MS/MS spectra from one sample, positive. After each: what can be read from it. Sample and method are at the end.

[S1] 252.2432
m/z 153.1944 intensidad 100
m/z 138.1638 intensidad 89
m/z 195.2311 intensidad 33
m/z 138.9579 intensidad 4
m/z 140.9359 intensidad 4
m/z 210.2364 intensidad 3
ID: Composition C15H30N3+; not identified further. A better scan would help confirm this. Much of the strong signal is not assigned to this ion. Retention 80.2 min.

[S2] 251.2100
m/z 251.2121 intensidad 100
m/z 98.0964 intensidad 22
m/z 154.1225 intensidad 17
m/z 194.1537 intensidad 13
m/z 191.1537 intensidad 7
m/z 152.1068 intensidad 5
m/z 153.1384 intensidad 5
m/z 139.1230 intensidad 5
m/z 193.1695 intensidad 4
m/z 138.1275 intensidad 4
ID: By mass alone: 153.1384 C9H17N2+, 139.1230 C8H15N2+, 138.1275 C9H16N+, 98.0964 C6H12N+. Ranked ion formulas (unconfirmed): C15H27N2O+ (score 0.64, explains 85%). The first would be C15H26N2O as [M+H]+. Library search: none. Retention 80.2 min.

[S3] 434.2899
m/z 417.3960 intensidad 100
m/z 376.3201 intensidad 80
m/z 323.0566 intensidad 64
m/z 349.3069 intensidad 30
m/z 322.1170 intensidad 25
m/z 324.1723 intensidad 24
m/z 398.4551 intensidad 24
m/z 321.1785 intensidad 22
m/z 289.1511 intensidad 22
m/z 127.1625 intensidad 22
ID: Best ion formula, uncertain: C25H40NO5+. Much of the strong signal is not assigned to this ion. Retention 80.2 min.

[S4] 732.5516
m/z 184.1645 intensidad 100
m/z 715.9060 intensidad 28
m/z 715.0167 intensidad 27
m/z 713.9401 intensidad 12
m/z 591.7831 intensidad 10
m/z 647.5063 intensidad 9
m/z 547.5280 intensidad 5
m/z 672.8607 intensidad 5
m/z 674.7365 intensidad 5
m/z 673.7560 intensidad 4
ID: Best ion formula, uncertain: C40H79NO8P+. Much of the strong signal is not assigned to this ion. Retention 80.3 min.

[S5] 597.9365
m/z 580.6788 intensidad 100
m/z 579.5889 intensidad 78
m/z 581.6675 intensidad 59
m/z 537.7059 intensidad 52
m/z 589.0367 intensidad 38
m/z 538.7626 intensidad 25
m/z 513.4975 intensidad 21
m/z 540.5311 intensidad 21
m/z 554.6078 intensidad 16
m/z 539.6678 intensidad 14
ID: Likely inorganic or metal-containing ion. Estimated probability 0.65. Retention 80.4 min.

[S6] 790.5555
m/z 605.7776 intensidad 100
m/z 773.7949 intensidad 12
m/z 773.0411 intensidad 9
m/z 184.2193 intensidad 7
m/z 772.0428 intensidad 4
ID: Best ion formula, uncertain: C42H81NO10P+. A better scan would help confirm this. Much of the strong signal is not assigned to this ion. Retention 80.4 min.

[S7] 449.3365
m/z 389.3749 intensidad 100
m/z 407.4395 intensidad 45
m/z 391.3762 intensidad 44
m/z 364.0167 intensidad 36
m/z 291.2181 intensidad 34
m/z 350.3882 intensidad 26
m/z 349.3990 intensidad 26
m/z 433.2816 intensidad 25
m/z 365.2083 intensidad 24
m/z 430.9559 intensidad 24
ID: Best ion formula, uncertain: C26H45N2O4+. A better scan would help confirm this. Retention 80.4 min.

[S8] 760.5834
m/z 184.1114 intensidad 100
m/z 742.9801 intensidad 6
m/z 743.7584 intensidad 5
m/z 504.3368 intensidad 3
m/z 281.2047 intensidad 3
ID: Probably PC 34:1, C42H82NO8P, as [M+H]+. Estimated probability 0.77. Retention 80.7 min.

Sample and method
Species: Homo sapiens
Acquired on: LTQ Orbitrap Velos
Treatment: icMERS-CoV infection
Material: primary human airway epithelial cells
Method: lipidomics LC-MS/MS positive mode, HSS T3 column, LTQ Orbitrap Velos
Time: 0 h
Project: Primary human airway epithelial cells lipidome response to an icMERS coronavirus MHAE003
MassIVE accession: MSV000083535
